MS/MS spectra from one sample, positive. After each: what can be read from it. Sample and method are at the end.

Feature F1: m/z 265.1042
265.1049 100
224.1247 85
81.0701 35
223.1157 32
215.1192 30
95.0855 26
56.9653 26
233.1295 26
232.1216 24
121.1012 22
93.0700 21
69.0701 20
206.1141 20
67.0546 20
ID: Ion formula probably C12H18NaO5+. A better scan would help confirm this. (p = 0.76). Retention time: 273 s.
Peaks: 67.0546: C5H7+; 69.0701: C5H9+; 81.0701: C6H9+; 93.0700: C7H9+; 95.0855: C7H11+; 121.1012: C9H13+; 265.1049: C12H18NaO5+ precursor

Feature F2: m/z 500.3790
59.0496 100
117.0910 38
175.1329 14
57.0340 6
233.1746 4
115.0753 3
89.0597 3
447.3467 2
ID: [M+NH4]+ of C24H50O9, probably PPG (8), CC(O)COC(C)COC(C)COC(C)COC(C)COC(C)COC(C)COC(C)CO. Likely class: Organooxygen compounds. (p = 0.72). Retention time: 273 s.
Chance of each structure for C24H50O9 [M+NH4]+: PPG (8), CC(O)COC(C)COC(C)COC(C)COC(C)COC(C)COC(C)COC(C)CO: 0.72; CC(O)COC(C)COC(C)COC(C)COCC(C)OCC(C)OCC(C)OCC(C)O: 0.06; not listed: 0.22
Peaks: 57.0340: C3H5O+; 59.0496: C3H7O+; 117.0910: C6H13O2+; 175.1329: C9H19O3+; 233.1746: C12H25O4+

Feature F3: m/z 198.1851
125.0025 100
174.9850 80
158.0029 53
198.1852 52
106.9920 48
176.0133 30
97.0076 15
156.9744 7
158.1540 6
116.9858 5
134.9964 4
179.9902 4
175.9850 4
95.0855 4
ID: Ion formula probably C12H24NO+. The call may need more than this one scan. Some main peaks are unassigned, so the spectrum may be mixed. Retention time: 274 s.

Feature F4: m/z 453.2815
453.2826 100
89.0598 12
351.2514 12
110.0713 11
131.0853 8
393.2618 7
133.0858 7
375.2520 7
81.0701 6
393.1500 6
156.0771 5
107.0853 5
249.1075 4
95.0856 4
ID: C23H42NaO7+; most likely C23H42O7 as [M+Na]+. No structure assigned. A better scan would help confirm this. (p = 0.88). Retention time: 274 s.
Peaks: 81.0701: C6H9+; 89.0598: C4H9O2+; 95.0856: C7H11+; 107.0853: C8H11+; 131.0853: C10H11+; 393.2618: C21H38NaO5+ (loss of C2H4O2); 453.2826: C23H42NaO7+ precursor

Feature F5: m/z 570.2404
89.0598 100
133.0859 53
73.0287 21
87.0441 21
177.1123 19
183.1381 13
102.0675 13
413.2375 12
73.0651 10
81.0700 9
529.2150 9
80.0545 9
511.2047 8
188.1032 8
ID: Low-mass fragments fit 89.0598 C4H9O2+, 87.0441 C4H7O2+, 81.0700 C6H9+, 73.0651 C4H9O+, 73.0287 C3H5O2+. No formula scored well. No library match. Retention time: 274 s.

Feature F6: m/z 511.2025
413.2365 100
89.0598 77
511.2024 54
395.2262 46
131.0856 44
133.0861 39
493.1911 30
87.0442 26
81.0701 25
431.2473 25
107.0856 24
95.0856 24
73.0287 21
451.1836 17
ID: Neutral losses: H2O to 493.1911, C2H4O2 to 451.1836, SO3 to 431.2473. Low-mass fragments fit 131.0856 C10H11+, 107.0856 C8H11+, 95.0856 C7H11+, 89.0598 C4H9O2+, 87.0442 C4H7O2+, 81.0701 C6H9+, 73.0287 C3H5O2+. No formula scored well. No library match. Retention time: 275 s.

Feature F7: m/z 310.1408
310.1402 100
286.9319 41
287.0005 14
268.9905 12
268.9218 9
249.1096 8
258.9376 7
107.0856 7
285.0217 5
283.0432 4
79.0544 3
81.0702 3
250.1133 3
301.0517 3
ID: The ion is C17H21NNaO3+. Another ion of the same compound would help confirm this. Retention time: 276 s.

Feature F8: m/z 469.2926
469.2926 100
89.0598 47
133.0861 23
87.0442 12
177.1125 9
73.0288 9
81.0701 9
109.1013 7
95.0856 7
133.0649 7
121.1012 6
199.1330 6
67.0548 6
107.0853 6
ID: Ion formula probably C27H42NaO5+. Another ion of the same compound would help confirm this. (p = 0.73). Retention time: 277 s.
Peaks: 67.0548: C5H7+; 73.0288: C3H5O2+; 81.0701: C6H9+; 87.0442: C4H7O2+; 95.0856: C7H11+; 107.0853: C8H11+; 109.1013: C8H13+; 121.1012: C9H13+; 133.0649: C9H9O+; 199.1330: C11H19O3+; 469.2926: C27H42NaO5+ precursor

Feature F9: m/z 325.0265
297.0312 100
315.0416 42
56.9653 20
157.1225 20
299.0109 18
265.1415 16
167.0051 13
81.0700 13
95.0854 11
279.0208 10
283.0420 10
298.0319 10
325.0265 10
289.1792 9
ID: Neutral losses: CO to 297.0312, CH2O2 to 279.0208. Low-mass fragments fit 95.0854 C7H11+, 81.0700 C6H9+. No formula scored well. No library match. Retention time: 277 s.

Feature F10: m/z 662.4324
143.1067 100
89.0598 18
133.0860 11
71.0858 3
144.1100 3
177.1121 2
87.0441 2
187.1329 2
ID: [M+NH4]+ of C30H60O14, probably CCCCCC(=O)OCCOCCOCCOCCOCCOCCOCCOCCOCCOCCOCCOCCO. Likely class: Fatty Acyls. (p = 0.74). Retention time: 278 s.
Chance of each structure for C30H60O14 [M+NH4]+: CCCCCC(=O)OCCOCCOCCOCCOCCOCCOCCOCCOCCOCCOCCOCCO: 0.74; not listed: 0.26
Peaks: 89.0598: C4H9O2+ from *CCOCCO; 143.1067: C8H15O2+ from *CCOC(=O)CCCCC

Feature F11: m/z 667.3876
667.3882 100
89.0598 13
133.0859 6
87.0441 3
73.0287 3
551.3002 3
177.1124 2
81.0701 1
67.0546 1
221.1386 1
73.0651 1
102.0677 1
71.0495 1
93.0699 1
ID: [M+Na]+ of C30H60O14; best candidate, uncertain: CCCCCC(=O)OCCOCCOCCOCCOCCOCCOCCOCCOCCOCCOCCOCCO. Likely class: Fatty Acyls. Another ion of the same compound would help confirm this. (p = 0.70). Retention time: 278 s.
Peaks: 67.0546: C5H7+; 71.0495: C4H7O+; 73.0287: C3H5O2+; 73.0651: C4H9O+; 81.0701: C6H9+; 87.0441: C4H7O2+; 89.0598: C4H9O2+; 93.0699: C7H9+; 177.1124: C8H17O4+; 221.1386: C10H21O5+; 667.3882: C30H60NaO14+ precursor

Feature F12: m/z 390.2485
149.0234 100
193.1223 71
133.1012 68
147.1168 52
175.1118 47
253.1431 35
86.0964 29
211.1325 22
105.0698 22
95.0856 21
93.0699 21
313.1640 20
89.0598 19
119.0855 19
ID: Low-mass fragments fit 147.1168 C11H15+, 119.0855 C9H11+, 105.0698 C8H9+, 95.0856 C7H11+, 93.0699 C7H9+, 89.0598 C4H9O2+, 86.0964 C5H12N+. No formula scored well. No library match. Retention time: 279 s.

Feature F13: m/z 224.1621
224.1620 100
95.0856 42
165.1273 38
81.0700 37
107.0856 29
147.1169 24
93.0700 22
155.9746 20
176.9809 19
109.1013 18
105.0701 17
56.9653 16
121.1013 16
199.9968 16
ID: No formula scored well. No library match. Retention time: 279 s.

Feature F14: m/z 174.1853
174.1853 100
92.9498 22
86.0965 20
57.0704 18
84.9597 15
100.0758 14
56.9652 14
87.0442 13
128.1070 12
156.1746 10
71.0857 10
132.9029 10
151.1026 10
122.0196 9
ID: The ion is C10H24NO+. Possibly formed in the source. Retention time: 280 s.

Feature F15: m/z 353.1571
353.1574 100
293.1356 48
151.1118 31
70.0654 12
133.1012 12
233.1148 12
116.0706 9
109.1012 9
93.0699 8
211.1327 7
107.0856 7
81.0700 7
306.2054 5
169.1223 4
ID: Neutral losses: C2H4O2 to 293.1356. Low-mass fragments fit 116.0706 C5H10NO2+, 109.1012 C8H13+, 107.0856 C8H11+, 93.0699 C7H9+, 81.0700 C6H9+, 70.0654 C4H8N+. No formula scored well. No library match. Retention time: 280 s.

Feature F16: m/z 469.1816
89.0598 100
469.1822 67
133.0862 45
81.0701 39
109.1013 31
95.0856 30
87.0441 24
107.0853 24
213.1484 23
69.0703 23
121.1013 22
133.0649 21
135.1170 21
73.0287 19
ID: The ion is C24H30NaO8+. A better scan would help confirm this. (p = 0.90). Retention time: 280 s.
Peaks: 69.0703: C5H9+; 73.0287: C3H5O2+; 81.0701: C6H9+; 87.0441: C4H7O2+; 89.0598: C4H9O2+; 95.0856: C7H11+; 107.0853: C8H11+; 109.1013: C8H13+; 121.1013: C9H13+; 133.0649: C9H9O+; 135.1170: C10H15+; 213.1484: C12H21O3+; 469.1822: C24H30NaO8+ precursor

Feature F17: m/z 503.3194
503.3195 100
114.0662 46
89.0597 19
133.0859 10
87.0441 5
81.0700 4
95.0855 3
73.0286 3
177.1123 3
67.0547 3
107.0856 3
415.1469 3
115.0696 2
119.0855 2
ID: Low-mass fragments fit 107.0856 C8H11+, 95.0855 C7H11+, 89.0597 C4H9O2+, 87.0441 C4H7O2+, 81.0700 C6H9+, 73.0286 C3H5O2+, 67.0547 C5H7+. No formula scored well. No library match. Retention time: 281 s.

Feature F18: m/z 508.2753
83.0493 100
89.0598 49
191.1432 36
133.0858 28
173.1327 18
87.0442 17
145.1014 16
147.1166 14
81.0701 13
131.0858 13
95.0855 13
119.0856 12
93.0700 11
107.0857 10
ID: C23H42NO11+; most likely C23H38O11 as [M+NH4]+. No structure assigned. (p = 0.88). Retention time: 281 s.
Peaks: 81.0701: C6H9+; 83.0493: C5H7O+; 87.0442: C4H7O2+; 89.0598: C4H9O2+; 93.0700: C7H9+; 95.0855: C7H11+; 107.0857: C8H11+; 119.0856: C9H11+; 131.0858: C10H11+; 145.1014: C11H13+; 147.1166: C11H15+; 173.1327: C13H17+; 191.1432: C13H19O+

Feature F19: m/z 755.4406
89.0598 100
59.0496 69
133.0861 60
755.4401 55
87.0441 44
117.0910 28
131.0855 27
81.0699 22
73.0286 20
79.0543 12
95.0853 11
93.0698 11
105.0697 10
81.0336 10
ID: C34H68NaO16+; most likely C34H68O16 as [M+Na]+. No structure assigned. Another ion of the same compound would help confirm this. (p = 0.76). Retention time: 282 s.
Peaks: 59.0496: C3H7O+; 73.0286: C3H5O2+; 79.0543: C6H7+; 81.0336: C5H5O+; 81.0699: C6H9+; 87.0441: C4H7O2+; 89.0598: C4H9O2+; 93.0698: C7H9+; 95.0853: C7H11+; 105.0697: C8H9+; 117.0910: C6H13O2+; 131.0855: C10H11+; 755.4401: C34H68NaO16+ precursor

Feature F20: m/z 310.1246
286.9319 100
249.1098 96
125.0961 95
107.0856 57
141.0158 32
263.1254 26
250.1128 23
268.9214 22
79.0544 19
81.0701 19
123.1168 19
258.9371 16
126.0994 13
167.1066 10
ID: Low-mass fragments fit 123.1168 C9H15+, 107.0856 C8H11+, 81.0701 C6H9+, 79.0544 C6H7+. No formula scored well. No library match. Retention time: 283 s.

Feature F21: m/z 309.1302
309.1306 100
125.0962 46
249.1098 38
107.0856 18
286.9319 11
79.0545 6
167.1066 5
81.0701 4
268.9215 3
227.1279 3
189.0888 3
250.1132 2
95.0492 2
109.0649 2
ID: Ion formula probably C14H22NaO6+. A better scan would help confirm this. (p = 0.73). Retention time: 283 s.
Peaks: 79.0545: C6H7+; 81.0701: C6H9+; 95.0492: C6H7O+; 107.0856: C8H11+; 109.0649: C7H9O+; 125.0962: C8H13O+; 167.1066: C10H15O2+; 189.0888: C10H14NaO2+; 227.1279: C12H19O4+ (loss of C2H3NaO2); 249.1098: C12H18NaO4+ (loss of C2H4O2); 309.1306: C14H22NaO6+ precursor

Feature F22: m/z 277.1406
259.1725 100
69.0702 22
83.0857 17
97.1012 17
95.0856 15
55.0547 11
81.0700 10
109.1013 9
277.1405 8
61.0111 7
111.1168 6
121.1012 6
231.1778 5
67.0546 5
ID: Ion formula probably C14H22NaO4+. A better scan would help confirm this. Some main peaks are unassigned, so the spectrum may be mixed. Retention time: 284 s.

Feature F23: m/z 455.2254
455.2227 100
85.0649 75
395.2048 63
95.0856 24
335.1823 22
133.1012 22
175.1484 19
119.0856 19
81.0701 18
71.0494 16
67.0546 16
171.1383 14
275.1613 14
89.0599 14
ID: C21H36NaO9+; most likely C21H36O9 as [M+Na]+. No structure assigned. (p = 0.78). Retention time: 284 s.
Peaks: 67.0546: C5H7+; 71.0494: C4H7O+; 81.0701: C6H9+; 85.0649: C5H9O+; 89.0599: C4H9O2+; 95.0856: C7H11+; 119.0856: C9H11+; 171.1383: C10H19O2+; 175.1484: C13H19+; 275.1613: C15H24NaO3+; 335.1823: C17H28NaO5+; 395.2048: C19H32NaO7+ (loss of C2H4O2); 455.2227: C21H36NaO9+ precursor

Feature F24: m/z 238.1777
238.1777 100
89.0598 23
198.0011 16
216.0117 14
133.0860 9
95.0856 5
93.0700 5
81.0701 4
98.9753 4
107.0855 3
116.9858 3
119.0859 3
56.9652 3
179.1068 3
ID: C12H25NNaO2+; most likely C12H25NO2 as [M+Na]+. No structure assigned. Another ion of the same compound would help confirm this. (p = 0.83). Retention time: 284 s.
Peaks: 81.0701: C6H9+; 93.0700: C7H9+; 95.0856: C7H11+; 107.0855: C8H11+; 119.0859: C9H11+; 238.1777: C12H25NNaO2+ precursor

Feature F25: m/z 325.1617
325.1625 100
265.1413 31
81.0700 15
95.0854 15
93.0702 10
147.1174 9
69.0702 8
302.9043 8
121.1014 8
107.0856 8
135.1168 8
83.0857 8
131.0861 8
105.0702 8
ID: Neutral losses: C2H4O2 to 265.1413. Low-mass fragments fit 147.1174 C11H15+, 135.1168 C10H15+, 131.0861 C10H11+, 121.1014 C9H13+, 107.0856 C8H11+, 105.0702 C8H9+, 95.0854 C7H11+, 93.0702 C7H9+, 83.0857 C6H11+, 81.0700 C6H9+, 69.0702 C5H9+. No formula scored well. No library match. Retention time: 285 s.

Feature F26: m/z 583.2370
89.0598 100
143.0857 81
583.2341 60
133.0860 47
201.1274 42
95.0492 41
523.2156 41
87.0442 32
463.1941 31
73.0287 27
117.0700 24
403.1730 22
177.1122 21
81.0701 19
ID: Ion formula probably C26H40NaO13+. A better scan would help confirm this. (p = 0.73). Retention time: 285 s.
Peaks: 73.0287: C3H5O2+; 81.0701: C6H9+; 87.0442: C4H7O2+; 89.0598: C4H9O2+; 95.0492: C6H7O+; 117.0700: C9H9+; 143.0857: C11H11+; 177.1122: C8H17O4+; 201.1274: C14H17O+; 403.1730: C20H28NaO7+; 523.2156: C24H36NaO11+ (loss of C2H4O2); 583.2341: C26H40NaO13+ precursor

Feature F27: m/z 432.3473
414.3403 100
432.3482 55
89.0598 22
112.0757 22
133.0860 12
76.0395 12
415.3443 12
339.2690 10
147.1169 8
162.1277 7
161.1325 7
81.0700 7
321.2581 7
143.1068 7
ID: C27H46NO3+; most likely C27H45NO3 as [M+H]+. No structure assigned. Retention time: 285 s.

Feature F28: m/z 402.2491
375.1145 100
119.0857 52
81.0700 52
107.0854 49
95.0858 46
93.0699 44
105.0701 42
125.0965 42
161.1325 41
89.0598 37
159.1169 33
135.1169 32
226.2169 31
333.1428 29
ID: Ion formula probably C20H36NO7+. A better scan would help confirm this. (p = 0.63). Retention time: 286 s.
Peaks: 81.0700: C6H9+; 89.0598: C4H9O2+; 93.0699: C7H9+; 95.0858: C7H11+; 105.0701: C8H9+; 107.0854: C8H11+; 119.0857: C9H11+; 125.0965: C8H13O+; 135.1169: C10H15+; 159.1169: C12H15+; 161.1325: C12H17+; 226.2169: C14H28NO+

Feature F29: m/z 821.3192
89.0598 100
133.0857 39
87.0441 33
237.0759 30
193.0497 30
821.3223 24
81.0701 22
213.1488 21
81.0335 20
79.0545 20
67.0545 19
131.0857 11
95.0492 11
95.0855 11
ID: C38H54NaO18+; most likely C38H54O18 as [M+Na]+. No structure assigned. Another ion of the same compound would help confirm this. (p = 0.72). Retention time: 287 s.
Peaks: 67.0545: C5H7+; 79.0545: C6H7+; 81.0335: C5H5O+; 81.0701: C6H9+; 87.0441: C4H7O2+; 89.0598: C4H9O2+; 95.0492: C6H7O+; 95.0855: C7H11+; 131.0857: C10H11+; 193.0497: C10H9O4+; 213.1488: C12H21O3+; 237.0759: C12H13O5+; 821.3223: C38H54NaO18+ precursor

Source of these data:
Organism: Homo sapiens
Acquired on: Q Exactive
Study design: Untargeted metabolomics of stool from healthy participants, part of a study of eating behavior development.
Clinical group: healthy
Material: stool
Method: C18 RP-UHPLC, Q Exactive, positive mode
Extract: ethanol-water (9:1)
Project: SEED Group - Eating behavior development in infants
Tags: Metabolomics
